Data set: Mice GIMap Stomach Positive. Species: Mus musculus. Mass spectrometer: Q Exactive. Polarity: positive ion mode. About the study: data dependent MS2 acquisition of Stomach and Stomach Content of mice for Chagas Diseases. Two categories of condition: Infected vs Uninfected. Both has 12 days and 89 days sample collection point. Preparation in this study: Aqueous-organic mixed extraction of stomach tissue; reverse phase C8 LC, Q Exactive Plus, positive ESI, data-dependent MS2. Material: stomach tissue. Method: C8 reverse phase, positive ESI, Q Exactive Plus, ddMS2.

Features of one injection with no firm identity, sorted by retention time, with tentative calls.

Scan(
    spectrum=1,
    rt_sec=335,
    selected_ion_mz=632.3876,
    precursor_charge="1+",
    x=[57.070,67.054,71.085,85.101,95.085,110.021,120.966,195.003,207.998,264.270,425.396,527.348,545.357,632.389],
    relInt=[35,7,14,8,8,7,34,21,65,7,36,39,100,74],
    ion=["C4H9+","C5H7+","C5H11+","C6H13+","C7H11+","C3H5NNaO2+","","C3H9NaO6P+","C3H8NNaO6P+","","","","","C30H60NNaO9P+ precursor"]
)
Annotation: A weak lead: LPS 24:0, C30H60NO9P, [M+Na]+. Estimated probability 0.68.

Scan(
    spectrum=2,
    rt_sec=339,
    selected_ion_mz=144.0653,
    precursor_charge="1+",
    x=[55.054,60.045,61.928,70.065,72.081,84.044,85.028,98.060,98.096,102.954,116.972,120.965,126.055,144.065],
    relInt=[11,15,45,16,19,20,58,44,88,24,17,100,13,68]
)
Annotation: Composition C6H10NO3+; not identified further.

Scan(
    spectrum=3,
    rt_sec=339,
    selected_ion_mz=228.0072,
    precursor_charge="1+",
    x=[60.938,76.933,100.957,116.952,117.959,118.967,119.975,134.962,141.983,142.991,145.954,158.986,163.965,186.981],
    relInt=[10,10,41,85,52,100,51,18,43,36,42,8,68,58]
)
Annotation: Likely inorganic or metal-containing ion. Estimated probability 0.80.

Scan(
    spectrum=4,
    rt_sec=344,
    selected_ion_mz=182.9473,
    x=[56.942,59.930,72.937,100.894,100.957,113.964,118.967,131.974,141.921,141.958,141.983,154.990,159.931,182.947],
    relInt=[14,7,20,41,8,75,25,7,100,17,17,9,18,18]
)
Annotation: Likely inorganic or metal-containing ion. Estimated probability 0.80.

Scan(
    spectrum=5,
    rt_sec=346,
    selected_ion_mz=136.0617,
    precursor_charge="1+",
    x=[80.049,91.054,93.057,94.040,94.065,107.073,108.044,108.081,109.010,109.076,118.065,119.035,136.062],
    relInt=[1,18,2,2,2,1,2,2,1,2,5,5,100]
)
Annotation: Composition C5H6N5+; not identified further.

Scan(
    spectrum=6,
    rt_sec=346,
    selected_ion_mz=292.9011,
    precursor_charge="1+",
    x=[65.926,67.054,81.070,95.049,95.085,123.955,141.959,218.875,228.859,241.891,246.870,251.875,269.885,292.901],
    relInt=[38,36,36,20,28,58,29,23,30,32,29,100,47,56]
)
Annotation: Likely inorganic or metal-containing ion. Estimated probability 0.80.

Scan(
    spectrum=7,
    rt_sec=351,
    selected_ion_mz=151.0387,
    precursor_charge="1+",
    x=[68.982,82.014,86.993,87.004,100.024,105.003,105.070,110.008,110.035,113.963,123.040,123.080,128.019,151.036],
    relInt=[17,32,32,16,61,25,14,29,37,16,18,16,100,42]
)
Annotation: Tentative composition C8H7O3+. Possibly formed in the source.

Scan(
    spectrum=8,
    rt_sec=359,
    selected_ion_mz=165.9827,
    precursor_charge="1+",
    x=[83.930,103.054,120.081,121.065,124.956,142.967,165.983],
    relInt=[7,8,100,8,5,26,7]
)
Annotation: Likely chromium adduct ion: CrC4H6N2O2+. Estimated probability 0.56.

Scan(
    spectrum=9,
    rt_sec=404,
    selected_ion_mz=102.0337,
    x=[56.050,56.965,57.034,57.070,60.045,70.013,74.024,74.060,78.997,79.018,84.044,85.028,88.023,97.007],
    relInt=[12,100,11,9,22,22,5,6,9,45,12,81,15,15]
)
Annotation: Formula: undetermined. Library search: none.

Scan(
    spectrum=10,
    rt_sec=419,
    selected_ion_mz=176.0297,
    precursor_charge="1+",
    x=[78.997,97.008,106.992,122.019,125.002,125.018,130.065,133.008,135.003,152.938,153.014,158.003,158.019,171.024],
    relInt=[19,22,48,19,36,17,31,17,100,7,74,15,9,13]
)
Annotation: Formula: undetermined. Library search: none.

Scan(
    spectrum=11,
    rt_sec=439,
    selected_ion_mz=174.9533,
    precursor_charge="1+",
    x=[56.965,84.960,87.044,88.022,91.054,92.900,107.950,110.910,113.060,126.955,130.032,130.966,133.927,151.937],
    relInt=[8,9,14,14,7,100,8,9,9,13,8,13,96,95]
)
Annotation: Likely inorganic or metal-containing ion. Estimated probability 0.80.
